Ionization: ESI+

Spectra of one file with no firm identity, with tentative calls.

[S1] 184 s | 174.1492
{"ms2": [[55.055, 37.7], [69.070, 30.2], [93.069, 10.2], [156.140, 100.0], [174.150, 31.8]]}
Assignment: Ion formula C9H20NO2+; adduct and structure open.

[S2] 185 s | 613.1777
{"ms2": [[121.028, 88.8, "C7H5O2+"], [261.041, 43.2, "C13H9O6+"], [339.072, 65.7, "C15H15O9+"], [441.104, 52.4, "C19H21O12+"], [457.115, 81.4], [475.125, 83.3, "C23H23O11+"], [511.127, 49.6, "C26H23O11+"], [559.147, 58.2, "C27H27O13+"], [577.159, 100.0], [595.169, 43.7, "C27H31O15+"]]}
Assignment: Ion C27H33O16+, likely [M+H]+ of C27H32O16; structure open.
Candidates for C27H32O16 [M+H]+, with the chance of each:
O=C(CC(=O)c1c(O)c(C2OC(CO)C(O)C(O)C2O)c(O)c(C2OC(CO)C(O)C(O)C2O)c1O)c1ccc(O)cc1 15%
O=C1CC(O)(c2ccc(O)cc2)Oc2c1c(O)c(C1OC(CO)C(O)C(O)C1O)c(O)c2C1OC(CO)C(O)C(O)C1O 10%
something else 75%

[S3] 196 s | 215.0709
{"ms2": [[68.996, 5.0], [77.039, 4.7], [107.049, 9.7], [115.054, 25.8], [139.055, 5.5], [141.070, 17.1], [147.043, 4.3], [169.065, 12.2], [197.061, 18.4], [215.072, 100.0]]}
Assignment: Precursor loses H2O to 197.061, CH2O2 to 169.065, C2H2O3 to 141.070. Fragments with one fitting formula: 141.070 C11H9+, 115.054 C9H7+, 77.039 C6H5+. No confident formula. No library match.
